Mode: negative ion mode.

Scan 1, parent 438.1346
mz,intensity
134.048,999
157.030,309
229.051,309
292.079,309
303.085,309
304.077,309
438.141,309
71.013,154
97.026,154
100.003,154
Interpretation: Mass differences fit C6H10O4 to 292.079. Small ions: 100.003 C3H2NO3-, 71.013 C3H3O2-. Elutes at 165 s.

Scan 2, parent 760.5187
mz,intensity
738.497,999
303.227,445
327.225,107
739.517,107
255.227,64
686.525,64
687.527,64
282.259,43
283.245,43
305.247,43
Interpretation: The ion is C40H75NO10P-. Another ion of the same compound would help confirm this. Elutes at 145 s.

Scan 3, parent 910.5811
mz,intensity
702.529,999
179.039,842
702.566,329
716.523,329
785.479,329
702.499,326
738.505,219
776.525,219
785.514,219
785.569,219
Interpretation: Best ion formula, uncertain: C49H85NO12P-. A better scan would help confirm this. (p = 0.78). Elutes at 147 s.
Annotated peaks: m/z 702.566 C43H76NO6- | m/z 738.505 C41H73NO8P- | m/z 785.569 C44H82O9P-

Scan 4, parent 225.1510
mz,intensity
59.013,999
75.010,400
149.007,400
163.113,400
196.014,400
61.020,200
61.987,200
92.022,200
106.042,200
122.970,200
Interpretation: Small ions: 75.010 C2H3O3-. The spectrum may be mixed. Elutes at 115 s.

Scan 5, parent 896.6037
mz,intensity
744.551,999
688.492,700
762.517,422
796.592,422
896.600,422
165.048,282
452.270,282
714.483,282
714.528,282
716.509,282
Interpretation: Best ion formula, uncertain: C49H87NO11P-. Another ion of the same compound would help confirm this. (p = 0.74). Elutes at 148 s.
Annotated peaks: m/z 688.492 C37H71NO8P- | m/z 896.600 precursor

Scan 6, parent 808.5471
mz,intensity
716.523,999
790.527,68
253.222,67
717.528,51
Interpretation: A weak lead: PE O-38:6, C43H76NO7P, [M+CH3COO]-. Another ion of the same compound would help confirm this. (p = 0.58). Elutes at 146 s.
Annotated peaks: m/z 716.523 C39H75NO8P- (loss of C6H4O)

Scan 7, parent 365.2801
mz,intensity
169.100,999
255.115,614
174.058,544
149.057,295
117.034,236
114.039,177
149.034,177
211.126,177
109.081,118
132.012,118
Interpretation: No confident match or formula. The spectrum may be mixed. Elutes at 139 s.

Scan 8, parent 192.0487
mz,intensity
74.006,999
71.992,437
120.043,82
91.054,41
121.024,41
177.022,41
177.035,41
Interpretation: Likely formula C10H11NOS ([M-H]-, ion C10H10NOS-). Likely class: Benzene and substituted derivatives. A better scan would help confirm this. (p = 0.90). Elutes at 154 s.
Possible structures for C10H11NOS [M-H]- (probability): N-ethanethioyl-2-phenylacetamide, CC(=S)NC(=O)Cc1ccccc1, p=0.18 | O=C(Cc1ccccc1)NC=CS (in silico), p=0.09 | none of these, p=0.73
Annotated peaks: m/z 71.992 C2H2NS- | m/z 74.006 C2H4NS- | m/z 91.054 C7H7-

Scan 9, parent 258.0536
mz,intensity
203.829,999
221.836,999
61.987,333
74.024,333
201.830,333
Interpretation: Likely inorganic or metal-containing ion. (p = 0.65). Elutes at 162 s.

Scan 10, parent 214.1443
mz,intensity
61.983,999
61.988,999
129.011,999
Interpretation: Best ion formula, uncertain: C11H20NO3-. A better scan would help confirm this. Some main peaks are unassigned, so the spectrum may be mixed. Elutes at 151 s.

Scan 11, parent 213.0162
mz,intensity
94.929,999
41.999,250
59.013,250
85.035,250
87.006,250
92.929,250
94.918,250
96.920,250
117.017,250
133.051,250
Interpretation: Mass differences fit HPO3 to 133.051. Small ions: 59.013 C2H3O2-. Elutes at 164 s.

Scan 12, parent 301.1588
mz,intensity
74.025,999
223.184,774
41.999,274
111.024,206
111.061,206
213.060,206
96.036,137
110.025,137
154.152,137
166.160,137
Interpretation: Small ions: 110.025 C5H4NO2-, 74.025 C2H4NO2-. Elutes at 161 s.

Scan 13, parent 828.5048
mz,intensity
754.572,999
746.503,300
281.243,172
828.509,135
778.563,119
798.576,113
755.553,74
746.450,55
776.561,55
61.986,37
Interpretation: Best ion formula, uncertain: C41H74F3NO10P-. Another ion of the same compound would help confirm this. Some main peaks are unassigned, so the spectrum may be mixed. Elutes at 139 s.

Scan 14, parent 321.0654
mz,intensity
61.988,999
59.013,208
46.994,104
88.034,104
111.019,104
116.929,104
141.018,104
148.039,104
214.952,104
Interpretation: Small ions: 111.019 C4H3N2O2-, 59.013 C2H3O2-. Candidate ion formulas, none certain: C13H13N4O4S- 0.21. Elutes at 158 s.

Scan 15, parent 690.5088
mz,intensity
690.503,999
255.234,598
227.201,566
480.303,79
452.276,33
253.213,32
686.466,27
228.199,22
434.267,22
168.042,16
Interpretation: Likely formula C37H74NO8P ([M-H]-, ion C37H73NO8P-). Likely class: Glycerophospholipids. (p = 0.83). Elutes at 148 s.
Possible structures for C37H74NO8P [M-H]- (probability): CCCCCCCCCCCCCCCC(=O)OCC(COP(=O)(O)OCCN(C)C)OC(=O)CCCCCCCCCCCCC, p=0.30 | CCCCCCCCCCCCCCCC(=O)OC(COC(=O)CCCCCCCCCCCCC)COP(=O)(O)OCCN(C)C, p=0.24 | CCCCCCCCCCCCCC(=O)OCC(COP(=O)(OCC)OCCN(C)C)OC(=O)CCCCCCCCCCCCC, p=0.04 | none of these, p=0.42
Annotated peaks: m/z 227.201 C14H27O2- | m/z 255.234 C16H31O2- | m/z 452.276 C21H43NO7P- | m/z 690.503 precursor

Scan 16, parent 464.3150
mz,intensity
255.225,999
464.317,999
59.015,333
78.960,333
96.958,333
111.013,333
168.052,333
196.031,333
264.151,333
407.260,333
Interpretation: Best ion formula, uncertain: C23H47NO6P-. A better scan would help confirm this. (p = 0.73) The spectrum may be mixed. Elutes at 116 s.
Annotated peaks: m/z 59.015 C2H3O2- | m/z 78.960 O3P- | m/z 464.317 precursor

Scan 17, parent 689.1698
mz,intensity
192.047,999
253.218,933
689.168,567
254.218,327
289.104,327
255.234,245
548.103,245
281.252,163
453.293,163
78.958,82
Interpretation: The ion is C32H34N4NaO8S2-. Another ion of the same compound would help confirm this. The spectrum may be mixed. Elutes at 154 s.

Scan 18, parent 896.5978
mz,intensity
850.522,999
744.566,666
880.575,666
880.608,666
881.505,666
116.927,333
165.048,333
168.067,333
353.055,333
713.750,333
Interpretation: The ion is C49H87NO11P-. Another ion of the same compound would help confirm this. The spectrum may be mixed. Elutes at 107 s.

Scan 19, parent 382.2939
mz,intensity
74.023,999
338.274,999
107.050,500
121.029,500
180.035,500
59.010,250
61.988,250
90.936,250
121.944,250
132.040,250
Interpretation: Best ion formula, uncertain: C22H40NO4-. A better scan would help confirm this. Some main peaks are unassigned, so the spectrum may be mixed. The spectrum may be mixed. Elutes at 119 s.

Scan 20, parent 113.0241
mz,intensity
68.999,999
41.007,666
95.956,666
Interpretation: The ion is C5H5O3-. A better scan would help confirm this. Some main peaks are unassigned, so the spectrum may be mixed. Elutes at 130 s.

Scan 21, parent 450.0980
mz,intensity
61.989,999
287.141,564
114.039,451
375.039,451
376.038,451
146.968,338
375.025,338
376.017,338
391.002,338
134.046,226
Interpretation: Candidate ion formulas, none certain: C19H20N3O8S- 0.31. The spectrum may be mixed. Elutes at 89 s.

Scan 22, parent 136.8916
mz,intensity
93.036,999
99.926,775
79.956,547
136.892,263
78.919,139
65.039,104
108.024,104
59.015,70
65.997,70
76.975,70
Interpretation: Likely inorganic or metal-containing ion. (p = 0.80) The spectrum may be mixed. Elutes at 95 s.

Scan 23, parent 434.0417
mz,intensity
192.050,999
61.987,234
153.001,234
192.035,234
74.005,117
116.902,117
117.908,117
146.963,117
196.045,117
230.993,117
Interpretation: Candidate ion formulas, none certain: C12H20NO12S2- 0.24. Elutes at 153 s.

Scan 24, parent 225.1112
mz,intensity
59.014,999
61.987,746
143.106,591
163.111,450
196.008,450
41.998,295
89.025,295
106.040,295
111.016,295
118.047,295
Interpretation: Small ions: 59.014 C2H3O2-. The spectrum may be mixed. Elutes at 101 s.

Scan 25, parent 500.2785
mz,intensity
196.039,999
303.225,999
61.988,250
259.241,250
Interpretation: The ion is C23H44NNaO7P-. Likely class: Glycerophospholipids. Another ion of the same compound would help confirm this. (p = 0.93). Elutes at 145 s.

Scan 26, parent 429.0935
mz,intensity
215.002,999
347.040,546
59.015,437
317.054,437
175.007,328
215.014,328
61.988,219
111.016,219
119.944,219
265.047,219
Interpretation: Small ions: 59.015 C2H3O2-. Elutes at 159 s.

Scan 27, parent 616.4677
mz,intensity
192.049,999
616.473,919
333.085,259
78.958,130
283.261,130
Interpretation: Best ion formula, uncertain: C34H67NO6P-. A better scan would help confirm this. Elutes at 156 s.

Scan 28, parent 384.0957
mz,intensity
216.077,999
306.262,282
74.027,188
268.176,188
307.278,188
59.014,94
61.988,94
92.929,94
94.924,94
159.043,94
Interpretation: Best ion formula, uncertain: C16H19ClN3O6-. Another ion of the same compound would help confirm this. (p = 0.50). Elutes at 125 s.
Annotated peaks: m/z 59.014 C2H3O2-

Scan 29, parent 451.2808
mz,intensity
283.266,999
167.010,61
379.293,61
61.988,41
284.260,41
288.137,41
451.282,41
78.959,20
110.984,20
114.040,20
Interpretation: Tentatively CCCCCCCCCCCCCCCCCC(=O)OCC(O)COP(=O)(O)OC or a related isomer (C22H45O7P, [M-H]-). A better scan would help confirm this. (p = 0.65). Elutes at 114 s.
Possible structures for C22H45O7P [M-H]- (probability): CCCCCCCCCCCCCCCCCC(=O)OCC(O)COP(=O)(O)OC, p=0.65 | none of these, p=0.35
Annotated peaks: m/z 167.010 C4H8O5P- | m/z 283.266 C18H35O2- | m/z 451.282 precursor

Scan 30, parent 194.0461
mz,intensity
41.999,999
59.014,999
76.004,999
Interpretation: Best ion formula, uncertain: C10H10NOS-. What was isolated is the M+2 isotope of that ion. Elutes at 131 s.

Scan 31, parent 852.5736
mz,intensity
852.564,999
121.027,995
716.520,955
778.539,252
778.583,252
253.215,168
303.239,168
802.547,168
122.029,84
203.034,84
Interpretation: Best ion formula, uncertain: C45H84NNaO10P-. Another ion of the same compound would help confirm this. (p = 0.88). Elutes at 123 s.
Annotated peaks: m/z 121.027 C5H6NaO2- | m/z 852.564 precursor

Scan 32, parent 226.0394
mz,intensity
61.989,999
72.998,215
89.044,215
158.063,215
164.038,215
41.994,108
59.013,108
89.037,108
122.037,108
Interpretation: Candidate ion formulas, none certain: C6H12NO6S- 0.51. Assuming C6H12NO6S-: peaks explained: 164.038 C5H10NO3S-, 89.044 C4H9S-, 59.013 C2H3O2-. Elutes at 159 s.

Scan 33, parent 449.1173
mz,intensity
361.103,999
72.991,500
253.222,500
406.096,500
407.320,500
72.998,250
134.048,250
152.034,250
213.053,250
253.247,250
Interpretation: No confident match or formula. Elutes at 165 s.

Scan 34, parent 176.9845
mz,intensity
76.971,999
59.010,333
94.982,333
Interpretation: Likely inorganic or metal-containing ion. (p = 0.80) The spectrum may be mixed. Elutes at 149 s.

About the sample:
Source: Homo sapiens
Acquired on: ABI Sciex 6600 TripleTOF
Genotype: wild type
Material: Cultured cells
Strain: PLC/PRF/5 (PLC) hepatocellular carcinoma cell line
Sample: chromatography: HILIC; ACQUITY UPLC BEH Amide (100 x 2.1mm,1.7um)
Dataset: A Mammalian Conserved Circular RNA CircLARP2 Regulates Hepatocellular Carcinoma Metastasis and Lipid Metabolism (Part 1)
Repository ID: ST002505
